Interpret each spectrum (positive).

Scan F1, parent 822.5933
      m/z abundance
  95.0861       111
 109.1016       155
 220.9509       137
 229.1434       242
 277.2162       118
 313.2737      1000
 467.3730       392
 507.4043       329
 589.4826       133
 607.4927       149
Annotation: Likely formula C43H80O13 ([M+NH4]+, ion C43H84NO13+). Estimated probability 0.75. RT 705 s.
Peak formulas, by exact mass: 95.0861 C7H11+; 109.1016 C8H13+; 229.1434 C12H21O4+; 277.2162 C18H29O2+; 313.2737 C19H37O3+; 467.3730 C28H51O5+

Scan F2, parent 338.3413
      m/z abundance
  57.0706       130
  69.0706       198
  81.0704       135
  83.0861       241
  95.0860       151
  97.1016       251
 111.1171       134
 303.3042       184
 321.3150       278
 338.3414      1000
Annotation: Likely formula C22H43NO ([M+H]+, ion C22H44NO+). Estimated probability 0.96. RT 706 s.
Peak formulas, by exact mass: 57.0706 C4H9+; 69.0706 C5H9+; 81.0704 C6H9+; 83.0861 C6H11+; 95.0860 C7H11+; 97.1016 C7H13+; 111.1171 C8H15+; 303.3042 C22H39+; 321.3150 C22H41O+; 338.3414 C22H44NO+ precursor

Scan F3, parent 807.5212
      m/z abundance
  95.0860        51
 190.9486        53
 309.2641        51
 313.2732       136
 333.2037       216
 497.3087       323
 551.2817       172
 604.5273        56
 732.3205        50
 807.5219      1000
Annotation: Tentative composition C43H76NaO12+. Estimated probability 0.69. RT 707 s.
Peak formulas, by exact mass: 95.0860 C7H11+; 333.2037 C18H30NaO4+; 497.3087 C25H46NaO8+; 807.5219 C43H76NaO12+ precursor

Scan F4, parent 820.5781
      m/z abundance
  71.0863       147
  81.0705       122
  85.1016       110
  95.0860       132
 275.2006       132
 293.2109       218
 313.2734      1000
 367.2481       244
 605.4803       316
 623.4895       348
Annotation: Small ions: 95.0860 C7H11+, 85.1016 C6H13+. No formula scored well. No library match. RT 708 s.

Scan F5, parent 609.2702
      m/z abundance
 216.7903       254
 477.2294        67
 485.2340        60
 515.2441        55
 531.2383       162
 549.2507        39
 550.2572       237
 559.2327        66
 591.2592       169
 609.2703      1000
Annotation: Tentative composition C35H37N4O6+. Likely class: Tetrapyrroles and derivatives. Estimated probability 0.60. RT 710 s.
Peak formulas, by exact mass: 477.2294 C30H29N4O2+; 531.2383 C30H33N3O6+•; 549.2507 C33H33N4O4+; 550.2572 C33H34N4O4+•; 609.2703 C35H37N4O6+ precursor

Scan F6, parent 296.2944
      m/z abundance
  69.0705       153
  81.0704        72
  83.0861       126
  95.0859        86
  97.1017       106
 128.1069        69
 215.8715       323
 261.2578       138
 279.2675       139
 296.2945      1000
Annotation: Composition C19H38NO+; not identified further. Estimated probability 0.99. RT 710 s.
Peak formulas, by exact mass: 69.0705 C5H9+; 81.0704 C6H9+; 83.0861 C6H11+; 95.0859 C7H11+; 97.1017 C7H13+; 128.1069 C7H14NO+; 261.2578 C19H33+; 296.2945 C19H38NO+ precursor

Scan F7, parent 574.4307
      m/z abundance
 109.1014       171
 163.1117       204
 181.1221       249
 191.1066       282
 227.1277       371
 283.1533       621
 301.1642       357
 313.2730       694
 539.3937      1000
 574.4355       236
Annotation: Tentative composition C31H60NO8+. RT 711 s.
Peak formulas, by exact mass: 109.1014 C8H13+; 163.1117 C11H15O+; 181.1221 C11H17O2+; 191.1066 C12H15O2+; 227.1277 C12H19O4+; 301.1642 C15H25O6+; 539.3937 C31H55O7+; 574.4355 C31H60NO8+ precursor

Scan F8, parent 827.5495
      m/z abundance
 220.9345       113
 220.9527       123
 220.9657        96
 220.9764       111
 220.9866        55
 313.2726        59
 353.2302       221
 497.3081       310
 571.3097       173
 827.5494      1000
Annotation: Tentative composition C43H80NaO13+. This ion alone may not settle the call. Estimated probability 0.68. RT 714 s.
Peak formulas, by exact mass: 353.2302 C18H34NaO5+; 497.3081 C25H46NaO8+; 571.3097 C27H48NaO11+; 827.5494 C43H80NaO13+ precursor

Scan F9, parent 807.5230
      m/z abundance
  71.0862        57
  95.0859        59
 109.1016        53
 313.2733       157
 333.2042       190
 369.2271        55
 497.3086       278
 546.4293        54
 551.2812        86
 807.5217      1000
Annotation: Tentative composition C43H76NaO12+. Estimated probability 0.69. RT 715 s.
Peak formulas, by exact mass: 71.0862 C5H11+; 95.0859 C7H11+; 109.1016 C8H13+; 313.2733 C19H37O3+; 333.2042 C18H30NaO4+; 369.2271 C20H33O6+; 497.3086 C25H46NaO8+; 546.4293 C34H58O5+•; 807.5217 C43H76NaO12+ precursor

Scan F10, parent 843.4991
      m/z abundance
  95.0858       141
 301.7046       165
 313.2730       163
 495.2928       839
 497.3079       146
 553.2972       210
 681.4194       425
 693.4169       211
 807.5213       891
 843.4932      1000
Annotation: Small ions: 95.0858 C7H11+. No formula scored well. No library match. RT 715 s.

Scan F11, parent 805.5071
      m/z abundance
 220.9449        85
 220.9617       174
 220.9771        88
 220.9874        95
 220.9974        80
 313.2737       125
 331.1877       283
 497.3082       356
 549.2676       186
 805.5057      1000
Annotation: Likely formula C43H74O12 ([M+Na]+, ion C43H74NaO12+). A better scan would help confirm this. Estimated probability 0.77. RT 716 s.
Peak formulas, by exact mass: 220.9771 C2H5O12+; 313.2737 C19H37O3+; 331.1877 C18H28NaO4+; 497.3082 C25H46NaO8+; 549.2676 C27H42NaO10+; 805.5057 C43H74NaO12+ precursor

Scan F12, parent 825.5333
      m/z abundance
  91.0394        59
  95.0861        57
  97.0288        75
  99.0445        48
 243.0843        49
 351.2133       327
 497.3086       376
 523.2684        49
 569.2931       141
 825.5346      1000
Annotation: Small ions: 99.0445 C5H7O2+, 97.0288 C5H5O2+, 95.0861 C7H11+, 91.0394 C3H7O3+. No formula scored well. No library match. RT 719 s.

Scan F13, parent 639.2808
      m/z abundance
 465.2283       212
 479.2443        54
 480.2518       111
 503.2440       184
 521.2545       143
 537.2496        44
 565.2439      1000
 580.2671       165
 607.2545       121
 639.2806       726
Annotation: Tentative composition C36H39N4O7+. Estimated probability 0.61. RT 720 s.
Peak formulas, by exact mass: 537.2496 C32H33N4O4+; 565.2439 C33H33N4O5+; 607.2545 C35H35N4O6+; 639.2806 C36H39N4O7+ precursor

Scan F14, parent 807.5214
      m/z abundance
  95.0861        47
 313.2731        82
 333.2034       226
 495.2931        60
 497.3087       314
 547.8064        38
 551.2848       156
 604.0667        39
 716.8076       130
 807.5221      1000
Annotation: Small ions: 95.0861 C7H11+. No formula scored well. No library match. RT 722 s.

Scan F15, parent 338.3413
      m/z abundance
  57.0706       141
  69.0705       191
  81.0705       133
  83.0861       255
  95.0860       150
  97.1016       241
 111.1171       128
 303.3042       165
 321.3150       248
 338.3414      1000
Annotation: Likely formula C22H43NO ([M+H]+, ion C22H44NO+). Likely class: Fatty Acyls. Estimated probability 0.95. RT 723 s.
Peak formulas, by exact mass: 57.0706 C4H9+; 69.0705 C5H9+; 81.0705 C6H9+; 83.0861 C6H11+; 95.0860 C7H11+; 97.1016 C7H13+; 111.1171 C8H15+; 303.3042 C22H39+; 321.3150 C22H41O+; 338.3414 C22H44NO+ precursor

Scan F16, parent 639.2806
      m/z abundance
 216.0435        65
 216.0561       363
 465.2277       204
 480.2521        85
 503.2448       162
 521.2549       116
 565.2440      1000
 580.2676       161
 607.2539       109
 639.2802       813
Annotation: Tentative composition C36H39N4O7+. Estimated probability 0.61. RT 727 s.
Peak formulas, by exact mass: 465.2277 C28H33O6+; 565.2440 C33H33N4O5+; 580.2676 C34H36N4O5+•; 639.2802 C36H39N4O7+ precursor

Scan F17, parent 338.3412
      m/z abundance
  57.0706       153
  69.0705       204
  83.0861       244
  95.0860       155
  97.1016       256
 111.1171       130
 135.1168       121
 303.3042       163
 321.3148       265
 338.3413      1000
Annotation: Likely formula C22H43NO ([M+H]+, ion C22H44NO+). Likely class: Fatty Acyls. Estimated probability 0.95. RT 729 s.
Peak formulas, by exact mass: 57.0706 C4H9+; 69.0705 C5H9+; 83.0861 C6H11+; 95.0860 C7H11+; 97.1016 C7H13+; 111.1171 C8H15+; 135.1168 C10H15+; 303.3042 C22H39+; 321.3148 C22H41O+; 338.3413 C22H44NO+ precursor

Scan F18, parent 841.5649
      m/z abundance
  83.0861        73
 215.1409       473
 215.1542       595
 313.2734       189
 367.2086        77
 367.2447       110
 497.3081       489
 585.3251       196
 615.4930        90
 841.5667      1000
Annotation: Likely formula C44H82O13 ([M+Na]+, ion C44H82NaO13+). A better scan would help confirm this. Estimated probability 0.77. RT 730 s.
Peak formulas, by exact mass: 83.0861 C6H11+; 215.1409 C13H20NaO+; 313.2734 C19H37O3+; 497.3081 C25H46NaO8+; 585.3251 C28H50NaO11+; 841.5667 C44H82NaO13+ precursor

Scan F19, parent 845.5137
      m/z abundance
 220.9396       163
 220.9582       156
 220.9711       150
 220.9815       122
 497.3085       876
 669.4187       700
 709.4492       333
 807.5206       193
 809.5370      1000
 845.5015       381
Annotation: No formula scored well. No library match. RT 733 s.

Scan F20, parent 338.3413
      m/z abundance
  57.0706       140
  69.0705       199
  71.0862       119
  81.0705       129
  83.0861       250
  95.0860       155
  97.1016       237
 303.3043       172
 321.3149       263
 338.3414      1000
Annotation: Likely formula C22H43NO ([M+H]+, ion C22H44NO+). Estimated probability 0.95. RT 735 s.
Peak formulas, by exact mass: 57.0706 C4H9+; 69.0705 C5H9+; 71.0862 C5H11+; 81.0705 C6H9+; 83.0861 C6H11+; 95.0860 C7H11+; 97.1016 C7H13+; 303.3043 C22H39+; 321.3149 C22H41O+; 338.3414 C22H44NO+ precursor

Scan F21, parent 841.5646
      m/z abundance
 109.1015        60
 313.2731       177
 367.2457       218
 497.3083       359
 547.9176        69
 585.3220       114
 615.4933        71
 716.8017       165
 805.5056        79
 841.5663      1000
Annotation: Tentative composition C44H82NaO13+. A better scan would help confirm this. RT 736 s.

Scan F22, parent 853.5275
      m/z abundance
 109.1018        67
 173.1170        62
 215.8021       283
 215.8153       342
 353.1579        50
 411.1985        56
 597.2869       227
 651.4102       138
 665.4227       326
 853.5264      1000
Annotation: Small ions: 109.1018 C8H13+. No formula scored well. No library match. RT 736 s.

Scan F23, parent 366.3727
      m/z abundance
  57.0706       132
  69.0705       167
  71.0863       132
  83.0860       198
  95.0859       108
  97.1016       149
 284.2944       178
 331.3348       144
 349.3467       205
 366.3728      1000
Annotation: Likely formula C24H47NO ([M+H]+, ion C24H48NO+). Likely class: Fatty Acyls. Estimated probability 0.94. RT 736 s.
Peak formulas, by exact mass: 57.0706 C4H9+; 69.0705 C5H9+; 71.0863 C5H11+; 83.0860 C6H11+; 95.0859 C7H11+; 97.1016 C7H13+; 284.2944 C18H38NO+; 349.3467 C24H45O+; 366.3728 C24H48NO+ precursor

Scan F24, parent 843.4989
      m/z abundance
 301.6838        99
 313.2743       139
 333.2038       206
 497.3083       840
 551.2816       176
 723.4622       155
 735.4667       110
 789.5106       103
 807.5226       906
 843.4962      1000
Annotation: No formula scored well. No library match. RT 737 s.

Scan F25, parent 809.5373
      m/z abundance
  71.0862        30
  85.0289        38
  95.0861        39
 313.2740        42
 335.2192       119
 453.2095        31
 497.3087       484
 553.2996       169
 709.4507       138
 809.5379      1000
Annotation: Small ions: 95.0861 C7H11+, 85.0289 C4H5O2+. No formula scored well. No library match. RT 740 s.

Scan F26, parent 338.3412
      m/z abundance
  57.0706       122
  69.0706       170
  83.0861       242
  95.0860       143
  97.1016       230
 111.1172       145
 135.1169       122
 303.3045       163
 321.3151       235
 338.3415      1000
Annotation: Likely formula C22H43NO ([M+H]+, ion C22H44NO+). Likely class: Fatty Acyls. Estimated probability 0.95. RT 741 s.
Peak formulas, by exact mass: 57.0706 C4H9+; 69.0706 C5H9+; 83.0861 C6H11+; 95.0860 C7H11+; 97.1016 C7H13+; 111.1172 C8H15+; 135.1169 C10H15+; 303.3045 C22H39+; 321.3151 C22H41O+; 338.3415 C22H44NO+ precursor

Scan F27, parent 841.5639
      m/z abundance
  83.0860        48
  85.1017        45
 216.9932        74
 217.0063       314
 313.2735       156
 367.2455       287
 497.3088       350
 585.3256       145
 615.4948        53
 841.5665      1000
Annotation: Likely formula C44H82O13 ([M+Na]+, ion C44H82NaO13+). Estimated probability 0.79. RT 743 s.
Peak formulas, by exact mass: 83.0860 C6H11+; 85.1017 C6H13+; 313.2735 C19H37O3+; 367.2455 C19H36NaO5+; 497.3088 C25H46NaO8+; 585.3256 C28H50NaO11+; 841.5665 C44H82NaO13+ precursor

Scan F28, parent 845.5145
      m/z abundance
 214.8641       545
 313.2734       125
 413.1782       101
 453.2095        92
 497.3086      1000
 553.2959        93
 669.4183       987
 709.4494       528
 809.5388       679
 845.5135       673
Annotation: Precursor loses HCl to 809.5388. No formula scored well. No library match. RT 743 s.

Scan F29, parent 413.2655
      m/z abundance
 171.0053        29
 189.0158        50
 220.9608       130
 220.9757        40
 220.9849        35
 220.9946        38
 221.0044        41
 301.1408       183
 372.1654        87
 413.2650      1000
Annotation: [M+Na]+ of C24H38O4; a weak lead is Diisooctyl phthalate, CC(C)CCCCCOC(=O)c1ccccc1C(=O)OCCCCCC(C)C or something close to it. RT 745 s.

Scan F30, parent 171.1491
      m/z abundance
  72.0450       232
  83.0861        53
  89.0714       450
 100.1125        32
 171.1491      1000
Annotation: Likely formula C9H18N2O ([M+H]+, ion C9H19N2O+). Estimated probability 0.90. RT 747 s.
Ranked candidates for C9H18N2O [M+H]+: 3-Cyclohexyl-1,1-dimethylurea, CN(C)C(=O)NC1CCCCC1 (28%); other (72%)
Peak formulas, by exact mass: 72.0450 C3H6NO+; 83.0861 C6H11+; 89.0714 C3H9N2O+; 100.1125 C6H14N+; 171.1491 C9H19N2O+ precursor

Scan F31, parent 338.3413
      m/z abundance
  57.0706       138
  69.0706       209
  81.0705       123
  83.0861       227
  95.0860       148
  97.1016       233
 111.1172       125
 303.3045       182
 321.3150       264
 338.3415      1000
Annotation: Likely formula C22H43NO ([M+H]+, ion C22H44NO+). Likely class: Fatty Acyls. Estimated probability 0.95. RT 748 s.
Peak formulas, by exact mass: 57.0706 C4H9+; 69.0706 C5H9+; 81.0705 C6H9+; 83.0861 C6H11+; 95.0860 C7H11+; 97.1016 C7H13+; 111.1172 C8H15+; 303.3045 C22H39+; 321.3150 C22H41O+; 338.3415 C22H44NO+ precursor

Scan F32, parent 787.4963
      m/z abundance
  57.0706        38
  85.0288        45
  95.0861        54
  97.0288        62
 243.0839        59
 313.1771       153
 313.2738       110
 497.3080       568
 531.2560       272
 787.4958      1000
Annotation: Likely formula C43H72O11 ([M+Na]+, ion C43H72NaO11+). Estimated probability 0.82. RT 750 s.
Peak formulas, by exact mass: 57.0706 C4H9+; 85.0288 C4H5O2+; 95.0861 C7H11+; 97.0288 C5H5O2+; 243.0839 C9H16NaO6+; 313.1771 C18H26NaO3+; 313.2738 C19H37O3+; 497.3080 C25H46NaO8+; 531.2560 C27H40NaO9+; 787.4958 C43H72NaO11+ precursor

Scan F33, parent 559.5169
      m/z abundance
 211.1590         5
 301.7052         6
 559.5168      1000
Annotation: Composition C34H68N2NaO2+; not identified further. This ion alone may not settle the call. RT 750 s.

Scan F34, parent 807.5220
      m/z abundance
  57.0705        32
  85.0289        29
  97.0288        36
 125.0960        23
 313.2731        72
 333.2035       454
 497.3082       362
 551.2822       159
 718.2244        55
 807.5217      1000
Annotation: Tentative composition C43H76NaO12+. Estimated probability 0.69. RT 751 s.
Peak formulas, by exact mass: 57.0705 C4H9+; 85.0289 C4H5O2+; 97.0288 C5H5O2+; 125.0960 C8H13O+; 333.2035 C18H30NaO4+; 497.3082 C25H46NaO8+; 551.2822 C27H44NaO10+; 807.5217 C43H76NaO12+ precursor

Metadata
Source given for the study: environmental samples
Material: algae extract
Extract: PPL solid-phase extraction
Method: laboratory 8
Study: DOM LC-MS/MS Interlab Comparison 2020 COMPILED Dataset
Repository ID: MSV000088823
